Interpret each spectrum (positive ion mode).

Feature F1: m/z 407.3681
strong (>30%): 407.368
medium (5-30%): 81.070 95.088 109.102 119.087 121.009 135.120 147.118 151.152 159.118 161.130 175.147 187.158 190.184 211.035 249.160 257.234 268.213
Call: Best ion formula, uncertain: C30H47+. This scan alone may not settle the call. Much of the strong signal is not assigned to this ion. RT 11.0 min.

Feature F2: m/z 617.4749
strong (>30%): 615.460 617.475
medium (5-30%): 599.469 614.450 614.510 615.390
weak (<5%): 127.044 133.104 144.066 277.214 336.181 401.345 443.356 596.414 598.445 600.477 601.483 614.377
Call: Best ion formula, uncertain: C36H66NaO6+. RT 10.7 min.

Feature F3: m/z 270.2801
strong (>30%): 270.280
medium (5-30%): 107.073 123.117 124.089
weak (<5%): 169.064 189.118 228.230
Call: Best ion formula, uncertain: C17H36NO+. This scan alone may not settle the call. RT 10.9 min.

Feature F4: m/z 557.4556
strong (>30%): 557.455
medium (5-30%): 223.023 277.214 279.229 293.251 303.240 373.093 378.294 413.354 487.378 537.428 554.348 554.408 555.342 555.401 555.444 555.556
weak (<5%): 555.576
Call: Best ion formula, uncertain: C36H61O4+. This scan alone may not settle the call. RT 10.7 min.

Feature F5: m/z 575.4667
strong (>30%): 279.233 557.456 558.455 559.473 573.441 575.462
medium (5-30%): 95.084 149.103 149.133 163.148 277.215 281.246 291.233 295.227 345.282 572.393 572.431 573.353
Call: Losses from the precursor: H2O to 557.456. Low-mass fragments fit 163.148 C12H19+. RT 10.8 min.

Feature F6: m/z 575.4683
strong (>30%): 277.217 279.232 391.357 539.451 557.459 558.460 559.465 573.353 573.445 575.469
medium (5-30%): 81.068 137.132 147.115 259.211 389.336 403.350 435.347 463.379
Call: Low-mass fragments fit 137.132 C10H17+. RT 10.8 min.

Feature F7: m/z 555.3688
strong (>30%): 197.082 [C10H13O4+] 555.368 [precursor]
medium (5-30%): 95.086 [C7H11+] 109.104 121.103 135.114 147.117 [C11H15+] 149.132 [C11H17+] 198.087 211.094 231.100 [C14H15O3+] 237.112 [C13H17O4+] 359.293 [C24H39O2+] 537.359 [C34H49O5+ (H2O lost)] 538.361 552.443 553.383 553.445
Call: Best ion formula, uncertain: C34H51O6+. RT 11.0 min.

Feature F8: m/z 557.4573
strong (>30%): 197.081 [C10H13O4+] 555.374 557.458 [precursor]
medium (5-30%): 81.071 [C6H9+] 121.102 [C9H13+] 131.085 [C10H11+] 135.121 149.131 161.136 173.094 191.141 198.084 279.221 291.237 305.250 537.366 539.445 [C36H59O3+ (H2O lost)] 554.468
Call: Best ion formula, uncertain: C36H61O4+. RT 10.9 min.

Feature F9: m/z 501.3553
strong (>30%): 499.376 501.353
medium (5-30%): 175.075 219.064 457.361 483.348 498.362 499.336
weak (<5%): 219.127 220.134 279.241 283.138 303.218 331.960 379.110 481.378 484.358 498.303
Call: No annotation. RT 10.8 min.

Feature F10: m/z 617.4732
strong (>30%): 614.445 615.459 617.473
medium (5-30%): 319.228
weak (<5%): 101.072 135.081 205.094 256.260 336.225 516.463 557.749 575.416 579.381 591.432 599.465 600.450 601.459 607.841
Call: Best ion formula, uncertain: C36H66NaO6+. This scan alone may not settle the call. RT 10.7 min.

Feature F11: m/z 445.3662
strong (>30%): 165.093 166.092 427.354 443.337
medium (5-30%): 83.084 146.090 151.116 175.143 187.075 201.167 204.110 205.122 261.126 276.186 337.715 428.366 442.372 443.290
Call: Best ion formula, uncertain: C29H49O3+. This scan alone may not settle the call. Much of the strong signal is not assigned to this ion. RT 10.8 min.

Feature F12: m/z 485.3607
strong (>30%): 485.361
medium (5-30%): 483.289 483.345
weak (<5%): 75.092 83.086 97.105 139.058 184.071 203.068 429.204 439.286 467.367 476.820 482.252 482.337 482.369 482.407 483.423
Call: Low-mass fragments fit 75.092 C3H11N2+. RT 10.8 min.

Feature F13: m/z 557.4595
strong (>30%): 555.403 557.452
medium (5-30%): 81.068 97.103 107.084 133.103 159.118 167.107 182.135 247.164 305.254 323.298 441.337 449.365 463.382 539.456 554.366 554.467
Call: Low-mass fragments fit 167.107 C10H15O2+. RT 10.9 min.

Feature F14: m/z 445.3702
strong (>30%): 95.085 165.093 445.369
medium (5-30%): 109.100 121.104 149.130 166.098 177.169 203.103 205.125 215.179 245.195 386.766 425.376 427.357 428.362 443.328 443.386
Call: Low-mass fragments fit 109.100 C8H13+, 95.085 C7H11+. RT 11.0 min.

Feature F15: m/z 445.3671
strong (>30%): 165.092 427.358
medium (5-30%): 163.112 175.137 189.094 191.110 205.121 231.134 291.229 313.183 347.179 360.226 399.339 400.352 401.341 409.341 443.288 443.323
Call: Best ion formula, uncertain: C29H49O3+. RT 10.7 min.

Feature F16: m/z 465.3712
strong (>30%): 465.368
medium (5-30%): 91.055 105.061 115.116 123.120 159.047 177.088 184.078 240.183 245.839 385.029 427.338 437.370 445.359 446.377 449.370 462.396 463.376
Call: The ion is C30H50NaO2+. Another ion of the same compound would help confirm this. RT 10.9 min.

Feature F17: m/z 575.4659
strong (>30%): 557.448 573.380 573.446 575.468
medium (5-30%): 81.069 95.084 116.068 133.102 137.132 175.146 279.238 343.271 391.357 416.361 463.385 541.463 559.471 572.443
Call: The ion is C36H63O5+. This scan alone may not settle the call. RT 10.8 min.

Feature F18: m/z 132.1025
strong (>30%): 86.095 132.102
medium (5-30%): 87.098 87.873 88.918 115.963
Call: Best ion formula, uncertain: C6H14NO2+. This scan alone may not settle the call. RT 10.7 min.

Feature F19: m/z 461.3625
strong (>30%): 165.092 [C10H13O2+]
medium (5-30%): 164.085 166.091 443.345 445.356 459.344 461.358 [precursor]
weak (<5%): 111.118 137.093 137.133 149.099 177.089 193.084 204.044 263.277 399.187 414.358 423.329
Call: Tentatively 13'-carboxy-alpha-tocopherol, Cc1c(C)c2c(c(C)c1O)CCC(C)(CCCC(C)CCCC(C)CCCC(C)C(=O)O)O2 or a related isomer (C29H48O4, [M+H]+). This scan alone may not settle the call. RT 10.7 min.
Possible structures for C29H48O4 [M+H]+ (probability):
13'-carboxy-alpha-tocopherol, Cc1c(C)c2c(c(C)c1O)CCC(C)(CCCC(C)CCCC(C)CCCC(C)C(=O)O)O2: 0.62
none of these: 0.38

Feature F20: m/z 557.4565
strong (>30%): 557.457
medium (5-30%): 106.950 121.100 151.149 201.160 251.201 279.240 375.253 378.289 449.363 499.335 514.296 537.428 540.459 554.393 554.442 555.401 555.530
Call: Best ion formula, uncertain: C36H61O4+. RT 10.7 min.

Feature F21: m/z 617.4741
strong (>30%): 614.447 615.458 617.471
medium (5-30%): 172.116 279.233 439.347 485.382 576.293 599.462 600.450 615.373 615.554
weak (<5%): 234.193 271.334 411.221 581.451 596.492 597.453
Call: Best ion formula, uncertain: C36H66NaO6+. This scan alone may not settle the call. RT 10.8 min.

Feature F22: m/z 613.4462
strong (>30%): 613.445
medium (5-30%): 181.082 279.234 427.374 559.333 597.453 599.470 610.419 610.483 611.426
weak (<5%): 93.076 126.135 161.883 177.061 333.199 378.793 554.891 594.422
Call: Best ion formula, uncertain: C38H61O6+. This scan alone may not settle the call. RT 10.8 min.

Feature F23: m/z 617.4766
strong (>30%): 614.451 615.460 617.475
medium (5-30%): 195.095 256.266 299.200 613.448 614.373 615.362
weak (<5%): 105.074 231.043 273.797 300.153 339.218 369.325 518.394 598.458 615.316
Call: Best ion formula, uncertain: C36H66NaO6+. This scan alone may not settle the call. RT 10.7 min.

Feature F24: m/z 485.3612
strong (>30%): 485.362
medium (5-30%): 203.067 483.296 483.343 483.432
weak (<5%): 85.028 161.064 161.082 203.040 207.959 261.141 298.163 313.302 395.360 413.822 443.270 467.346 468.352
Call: Low-mass fragments fit 161.082 C8H9N4+, 85.028 C4H5O2+. RT 10.9 min.

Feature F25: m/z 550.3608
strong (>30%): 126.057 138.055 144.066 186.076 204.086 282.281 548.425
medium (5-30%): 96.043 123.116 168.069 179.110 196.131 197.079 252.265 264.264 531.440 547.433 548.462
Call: Best ion formula, uncertain: C27H52NO10+. This scan alone may not settle the call. RT 10.9 min.

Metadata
Organism or sample type: Mus musculus
MS platform: maXis
Preparation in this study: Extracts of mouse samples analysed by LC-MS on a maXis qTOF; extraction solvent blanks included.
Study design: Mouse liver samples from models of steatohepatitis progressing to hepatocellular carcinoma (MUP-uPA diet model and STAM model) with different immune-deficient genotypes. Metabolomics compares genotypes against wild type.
Sample metadata: model: STAM; genotype: Cd8a knockout
Study: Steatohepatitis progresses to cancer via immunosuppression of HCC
